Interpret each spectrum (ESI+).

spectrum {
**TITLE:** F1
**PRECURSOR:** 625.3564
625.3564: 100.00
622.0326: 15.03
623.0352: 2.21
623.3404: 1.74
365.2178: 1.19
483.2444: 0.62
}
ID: Composition C27H50N6NaO9+; not identified further. This ion alone may not settle the call. RT 147 s.

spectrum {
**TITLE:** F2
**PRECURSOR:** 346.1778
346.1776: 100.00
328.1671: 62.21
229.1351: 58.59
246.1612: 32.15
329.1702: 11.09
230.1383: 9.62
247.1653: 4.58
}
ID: Best ion formula, uncertain: C18H24N3O4+. RT 156 s.
Fragment ions: 346.1776 C18H24N3O4+ (precursor); 328.1671 C18H22N3O3+ (H2O lost)

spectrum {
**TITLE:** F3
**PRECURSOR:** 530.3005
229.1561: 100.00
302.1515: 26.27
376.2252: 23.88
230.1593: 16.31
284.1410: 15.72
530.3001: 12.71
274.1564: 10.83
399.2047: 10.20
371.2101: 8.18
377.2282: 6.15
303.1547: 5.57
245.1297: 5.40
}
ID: Ion C27H40N5O6+, likely [M+H]+ of C27H39N5O6; structure open. RT 163 s.

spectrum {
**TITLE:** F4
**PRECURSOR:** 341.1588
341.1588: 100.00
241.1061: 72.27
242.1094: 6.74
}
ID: Formula candidates: C15H26NaO7+ (71% of fragment height). RT 218 s.

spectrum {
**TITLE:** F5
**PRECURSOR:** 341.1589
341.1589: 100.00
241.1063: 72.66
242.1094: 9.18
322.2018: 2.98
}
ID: Formula candidates: C15H26NaO7+ (56% of fragment height). RT 221 s.

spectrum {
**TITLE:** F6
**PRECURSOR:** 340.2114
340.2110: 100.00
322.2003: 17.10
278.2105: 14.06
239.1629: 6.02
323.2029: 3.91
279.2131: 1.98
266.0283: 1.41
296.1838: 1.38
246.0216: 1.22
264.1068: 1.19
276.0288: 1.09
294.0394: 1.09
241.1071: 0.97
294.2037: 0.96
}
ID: Best ion formula, uncertain: C16H31NNaO5+. RT 227 s.
Fragment ions: 340.2110 C16H31NNaO5+ (precursor); 322.2003 C16H29NNaO4+ (H2O lost); 296.1838 C14H27NNaO4+ (C2H4O lost); 294.2037 C15H29NNaO3+ (CH2O2 lost); 239.1629 C12H24NaO3+ (C4H7NO2 lost)

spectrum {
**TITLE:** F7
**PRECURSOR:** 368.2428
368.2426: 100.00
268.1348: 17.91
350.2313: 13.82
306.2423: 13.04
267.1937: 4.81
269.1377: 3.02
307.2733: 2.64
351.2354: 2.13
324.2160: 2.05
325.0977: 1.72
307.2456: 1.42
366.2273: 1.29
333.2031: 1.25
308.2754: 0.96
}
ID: Ion C18H35NNaO5+, likely [M+Na]+ of C18H35NO5; structure open. RT 287 s.

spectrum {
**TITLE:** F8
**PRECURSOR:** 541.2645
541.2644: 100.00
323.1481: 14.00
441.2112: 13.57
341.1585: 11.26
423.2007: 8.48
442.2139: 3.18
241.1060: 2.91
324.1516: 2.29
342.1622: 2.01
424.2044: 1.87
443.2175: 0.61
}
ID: Ion C25H42NaO11+, likely [M+Na]+ of C25H42O11; structure open. RT 322 s.
Fragment ions: 541.2644 C25H42NaO11+ (precursor); 241.1060 C12H17O5+

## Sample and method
Organism: Streptomyces sp. S29
Acquired on: Bruker maXis II
Preparation in this study: Sec-butanol extracts of ISP2 cultures, desferrioxamine-rich fractions, LC-MS on a Bruker maXis II.
Medium: ISP2
Treatment: monoculture (no partner)
Study: Lupine rhizosphere culture collection - Streptomyces sp. S29 coculture dataset
